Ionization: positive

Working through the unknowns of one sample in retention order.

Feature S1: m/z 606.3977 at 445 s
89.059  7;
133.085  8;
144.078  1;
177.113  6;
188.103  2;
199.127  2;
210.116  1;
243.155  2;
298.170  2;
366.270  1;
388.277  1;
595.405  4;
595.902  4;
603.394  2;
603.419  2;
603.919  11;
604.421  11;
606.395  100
Fragments with one fitting formula: 89.059 C4H9O2+. No formula scored well. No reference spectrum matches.

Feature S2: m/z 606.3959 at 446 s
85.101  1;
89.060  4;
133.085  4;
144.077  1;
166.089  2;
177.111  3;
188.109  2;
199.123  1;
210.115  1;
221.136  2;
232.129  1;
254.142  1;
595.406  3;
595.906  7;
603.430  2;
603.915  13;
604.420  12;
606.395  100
Fragments with one fitting formula: 144.077 C5H10N3O2+, 89.060 C4H9O2+, 85.101 C6H13+. No formula scored well. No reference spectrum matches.

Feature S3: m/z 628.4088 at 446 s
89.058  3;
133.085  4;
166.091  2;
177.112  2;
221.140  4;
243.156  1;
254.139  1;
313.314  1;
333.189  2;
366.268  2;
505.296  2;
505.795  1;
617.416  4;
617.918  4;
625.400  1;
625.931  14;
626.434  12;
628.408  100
Ion formula probably C30H62NO10S+. A better scan would help confirm this.

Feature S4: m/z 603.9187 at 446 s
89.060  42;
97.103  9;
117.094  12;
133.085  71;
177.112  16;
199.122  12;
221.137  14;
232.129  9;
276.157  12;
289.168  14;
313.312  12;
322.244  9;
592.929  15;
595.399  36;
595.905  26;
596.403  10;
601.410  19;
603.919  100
Fragments with one fitting formula: 89.060 C4H9O2+. No formula scored well. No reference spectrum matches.

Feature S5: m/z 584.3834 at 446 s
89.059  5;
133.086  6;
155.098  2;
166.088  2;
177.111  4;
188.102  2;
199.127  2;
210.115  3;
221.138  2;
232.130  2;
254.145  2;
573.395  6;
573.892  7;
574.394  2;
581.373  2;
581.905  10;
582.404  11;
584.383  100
Fragments with one fitting formula: 133.086 C6H13O3+, 89.059 C4H9O2+. No formula scored well. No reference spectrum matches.

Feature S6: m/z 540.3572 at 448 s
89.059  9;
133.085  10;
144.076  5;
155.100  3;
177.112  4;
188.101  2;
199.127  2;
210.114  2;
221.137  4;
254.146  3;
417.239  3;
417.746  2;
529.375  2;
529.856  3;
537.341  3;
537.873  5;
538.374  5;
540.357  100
Fragments with one fitting formula: 144.076 C5H10N3O2+, 89.059 C4H9O2+. No formula scored well. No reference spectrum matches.

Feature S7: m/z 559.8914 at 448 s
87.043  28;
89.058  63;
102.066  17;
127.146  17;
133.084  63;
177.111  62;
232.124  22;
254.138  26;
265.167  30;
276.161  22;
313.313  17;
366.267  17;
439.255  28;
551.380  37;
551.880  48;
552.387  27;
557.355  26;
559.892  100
Fragments with one fitting formula: 102.066 C3H8N3O+, 87.043 C4H7O2+. No formula scored well. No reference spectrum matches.

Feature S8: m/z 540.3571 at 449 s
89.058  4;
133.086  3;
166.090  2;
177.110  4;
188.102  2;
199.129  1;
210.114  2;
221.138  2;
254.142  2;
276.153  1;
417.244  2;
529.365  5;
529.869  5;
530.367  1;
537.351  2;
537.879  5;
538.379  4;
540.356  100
Fragments with one fitting formula: 133.086 C6H13O3+. No formula scored well. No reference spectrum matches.

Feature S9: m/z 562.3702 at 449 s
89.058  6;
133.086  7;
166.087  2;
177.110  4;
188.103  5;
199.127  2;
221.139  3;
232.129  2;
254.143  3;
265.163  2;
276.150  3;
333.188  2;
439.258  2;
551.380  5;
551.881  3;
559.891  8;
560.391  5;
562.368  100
Fragments with one fitting formula: 133.086 C6H13O3+. No formula scored well. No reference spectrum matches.

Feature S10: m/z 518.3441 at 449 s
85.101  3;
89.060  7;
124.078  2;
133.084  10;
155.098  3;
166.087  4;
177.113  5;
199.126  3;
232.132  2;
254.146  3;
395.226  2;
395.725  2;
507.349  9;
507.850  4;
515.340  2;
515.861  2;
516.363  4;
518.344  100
Fragments with one fitting formula: 89.060 C4H9O2+, 85.101 C6H13+. No formula scored well. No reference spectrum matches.

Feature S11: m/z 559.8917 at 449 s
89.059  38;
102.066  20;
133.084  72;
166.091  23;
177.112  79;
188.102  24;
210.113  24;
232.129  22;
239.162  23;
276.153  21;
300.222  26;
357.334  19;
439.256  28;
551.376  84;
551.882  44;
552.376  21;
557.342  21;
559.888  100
Fragments with one fitting formula: 102.066 C3H8N3O+, 89.059 C4H9O2+. No formula scored well. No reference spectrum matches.

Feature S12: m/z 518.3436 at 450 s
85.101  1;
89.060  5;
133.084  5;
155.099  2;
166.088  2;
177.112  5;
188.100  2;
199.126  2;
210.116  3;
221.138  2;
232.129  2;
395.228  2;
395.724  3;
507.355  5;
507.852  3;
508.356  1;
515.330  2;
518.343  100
Fragments with one fitting formula: 89.060 C4H9O2+, 85.101 C6H13+. No formula scored well. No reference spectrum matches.

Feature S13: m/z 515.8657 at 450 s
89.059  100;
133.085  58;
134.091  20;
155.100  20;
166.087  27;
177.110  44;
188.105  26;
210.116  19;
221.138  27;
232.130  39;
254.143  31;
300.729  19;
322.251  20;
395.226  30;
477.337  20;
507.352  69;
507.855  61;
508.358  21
Fragments with one fitting formula: 89.059 C4H9O2+. No formula scored well. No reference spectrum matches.

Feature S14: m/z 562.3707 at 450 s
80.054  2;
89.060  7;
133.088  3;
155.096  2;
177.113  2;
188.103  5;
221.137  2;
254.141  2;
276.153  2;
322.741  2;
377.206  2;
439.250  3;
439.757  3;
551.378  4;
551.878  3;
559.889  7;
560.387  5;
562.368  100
Fragments with one fitting formula: 89.060 C4H9O2+. No formula scored well. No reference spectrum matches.

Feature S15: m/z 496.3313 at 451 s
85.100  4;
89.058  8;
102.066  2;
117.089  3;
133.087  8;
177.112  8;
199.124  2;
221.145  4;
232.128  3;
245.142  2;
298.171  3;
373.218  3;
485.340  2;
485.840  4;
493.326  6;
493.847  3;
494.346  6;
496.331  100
Fragments with one fitting formula: 102.066 C3H8N3O+. No formula scored well. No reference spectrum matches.

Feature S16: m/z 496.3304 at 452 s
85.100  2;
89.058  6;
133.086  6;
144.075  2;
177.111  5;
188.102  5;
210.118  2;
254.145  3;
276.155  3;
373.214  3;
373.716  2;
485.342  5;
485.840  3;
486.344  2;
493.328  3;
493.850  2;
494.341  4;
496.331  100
Fragments with one fitting formula: 85.100 C6H13+. No formula scored well. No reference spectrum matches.

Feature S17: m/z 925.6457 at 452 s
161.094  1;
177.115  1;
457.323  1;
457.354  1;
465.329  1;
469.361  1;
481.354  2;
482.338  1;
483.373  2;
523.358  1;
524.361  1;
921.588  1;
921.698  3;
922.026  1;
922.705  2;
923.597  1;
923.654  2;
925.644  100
Ion formula probably C46H94NaO16+. This ion alone may not settle the call.

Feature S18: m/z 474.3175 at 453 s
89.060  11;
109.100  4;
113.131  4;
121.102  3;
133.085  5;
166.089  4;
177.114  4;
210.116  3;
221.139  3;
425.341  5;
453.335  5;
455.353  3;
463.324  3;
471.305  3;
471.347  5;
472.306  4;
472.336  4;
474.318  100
Fragments with one fitting formula: 89.060 C4H9O2+. No formula scored well. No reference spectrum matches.

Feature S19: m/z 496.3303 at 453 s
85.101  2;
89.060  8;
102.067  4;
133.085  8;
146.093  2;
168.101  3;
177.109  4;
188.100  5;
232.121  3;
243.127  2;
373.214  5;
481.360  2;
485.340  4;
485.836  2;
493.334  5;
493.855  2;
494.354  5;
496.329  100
Fragments with one fitting formula: 89.060 C4H9O2+, 85.101 C6H13+. No formula scored well. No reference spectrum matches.

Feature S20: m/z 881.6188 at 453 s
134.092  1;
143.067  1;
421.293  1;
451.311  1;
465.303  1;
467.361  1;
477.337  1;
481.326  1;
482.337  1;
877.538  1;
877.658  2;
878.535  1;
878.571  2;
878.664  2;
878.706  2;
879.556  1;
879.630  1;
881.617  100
Ion formula probably C44H90NaO15+. This ion alone may not settle the call.

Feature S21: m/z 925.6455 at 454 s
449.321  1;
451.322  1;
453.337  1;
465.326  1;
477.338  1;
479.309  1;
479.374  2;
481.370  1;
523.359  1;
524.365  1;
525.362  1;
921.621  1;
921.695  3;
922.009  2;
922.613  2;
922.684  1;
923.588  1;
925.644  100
Ion formula probably C46H94NaO16+. This ion alone may not settle the call.

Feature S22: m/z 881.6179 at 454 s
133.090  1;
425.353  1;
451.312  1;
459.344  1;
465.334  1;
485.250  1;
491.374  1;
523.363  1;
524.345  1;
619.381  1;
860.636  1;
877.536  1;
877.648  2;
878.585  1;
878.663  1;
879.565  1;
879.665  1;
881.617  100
Ion formula C44H90NaO15+; adduct and structure open. This ion alone may not settle the call.

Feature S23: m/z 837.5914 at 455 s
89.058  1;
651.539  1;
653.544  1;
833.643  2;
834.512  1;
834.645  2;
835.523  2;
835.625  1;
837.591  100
Ion formula probably C42H86NaO14+. This ion alone may not settle the call.

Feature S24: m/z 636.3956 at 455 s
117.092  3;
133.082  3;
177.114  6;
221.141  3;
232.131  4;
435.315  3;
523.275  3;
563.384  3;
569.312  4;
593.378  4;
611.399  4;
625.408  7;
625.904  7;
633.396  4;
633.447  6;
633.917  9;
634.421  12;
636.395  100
No formula scored well. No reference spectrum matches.

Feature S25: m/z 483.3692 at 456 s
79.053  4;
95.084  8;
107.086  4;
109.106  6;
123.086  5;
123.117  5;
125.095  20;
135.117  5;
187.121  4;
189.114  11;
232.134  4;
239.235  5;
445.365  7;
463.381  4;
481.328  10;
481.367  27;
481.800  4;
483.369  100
Ion formula probably C28H51O6+. A better scan would help confirm this.
